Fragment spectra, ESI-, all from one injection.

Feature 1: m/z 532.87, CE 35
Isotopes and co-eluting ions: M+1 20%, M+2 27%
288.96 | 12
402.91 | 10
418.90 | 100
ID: Reads as inorganic or metal-containing ion. A better scan would help confirm this. (p = 0.78). Retention time: 554 s.

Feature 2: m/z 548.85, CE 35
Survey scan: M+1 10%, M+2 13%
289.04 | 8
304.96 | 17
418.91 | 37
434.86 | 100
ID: Reads as inorganic or metal-containing ion. (p = 0.80). Retention time: 555 s.

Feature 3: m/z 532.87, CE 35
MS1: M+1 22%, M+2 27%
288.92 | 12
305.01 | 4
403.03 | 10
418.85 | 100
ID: Reads as inorganic or metal-containing ion. (p = 0.65). Retention time: 556 s.

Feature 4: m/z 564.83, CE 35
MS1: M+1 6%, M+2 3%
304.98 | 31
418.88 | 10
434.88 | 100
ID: Reads as inorganic or metal-containing ion. (p = 0.65). Retention time: 556 s.

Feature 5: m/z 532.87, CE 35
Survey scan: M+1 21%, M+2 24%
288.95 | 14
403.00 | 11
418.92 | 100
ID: Reads as inorganic or metal-containing ion. (p = 0.65). Retention time: 557 s.

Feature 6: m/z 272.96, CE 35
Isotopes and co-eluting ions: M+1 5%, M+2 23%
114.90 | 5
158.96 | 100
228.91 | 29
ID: Reads as inorganic or metal-containing ion. (p = 0.65). Retention time: 558 s.

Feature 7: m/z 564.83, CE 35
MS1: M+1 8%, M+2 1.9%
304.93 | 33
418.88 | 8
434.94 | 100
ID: Reads as inorganic or metal-containing ion. (p = 0.65). Retention time: 558 s.

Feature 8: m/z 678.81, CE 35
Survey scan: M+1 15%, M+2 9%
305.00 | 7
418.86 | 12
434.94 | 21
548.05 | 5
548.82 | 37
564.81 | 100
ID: Reads as inorganic or metal-containing ion. (p = 0.80). Retention time: 560 s.

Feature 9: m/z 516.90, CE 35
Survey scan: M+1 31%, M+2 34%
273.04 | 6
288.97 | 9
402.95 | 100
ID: Reads as inorganic or metal-containing ion. (p = 0.65). Retention time: 560 s.

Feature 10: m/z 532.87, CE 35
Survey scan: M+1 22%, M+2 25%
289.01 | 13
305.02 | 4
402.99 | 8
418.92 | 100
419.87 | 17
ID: Reads as inorganic or metal-containing ion. A better scan would help confirm this. (p = 0.78). Retention time: 561 s.

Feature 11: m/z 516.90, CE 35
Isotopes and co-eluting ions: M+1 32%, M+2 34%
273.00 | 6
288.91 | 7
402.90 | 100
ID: Reads as inorganic or metal-containing ion. (p = 0.65). Retention time: 562 s.

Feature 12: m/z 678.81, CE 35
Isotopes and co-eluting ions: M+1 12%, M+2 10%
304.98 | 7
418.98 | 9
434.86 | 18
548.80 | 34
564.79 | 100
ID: Reads as inorganic or metal-containing ion. (p = 0.65). Retention time: 562 s.

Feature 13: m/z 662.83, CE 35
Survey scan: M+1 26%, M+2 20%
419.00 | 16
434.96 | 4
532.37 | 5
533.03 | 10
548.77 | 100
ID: Reads as inorganic or metal-containing ion. (p = 0.65). Retention time: 562 s.

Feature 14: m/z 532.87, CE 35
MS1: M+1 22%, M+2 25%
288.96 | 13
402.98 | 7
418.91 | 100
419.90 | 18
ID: Reads as inorganic or metal-containing ion. (p = 0.80). Retention time: 562 s.

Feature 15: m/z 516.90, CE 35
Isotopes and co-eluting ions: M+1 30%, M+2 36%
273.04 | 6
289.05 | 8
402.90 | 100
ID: Reads as inorganic or metal-containing ion. A better scan would help confirm this. (p = 0.78). Retention time: 564 s.

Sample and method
Listed for the study as a whole: food metagenome, blank sample
Acquired on: LTQ-FT (Thermo Fisher Scientific)
Sample metadata: organism: food metagenome; food: Yogurt
Data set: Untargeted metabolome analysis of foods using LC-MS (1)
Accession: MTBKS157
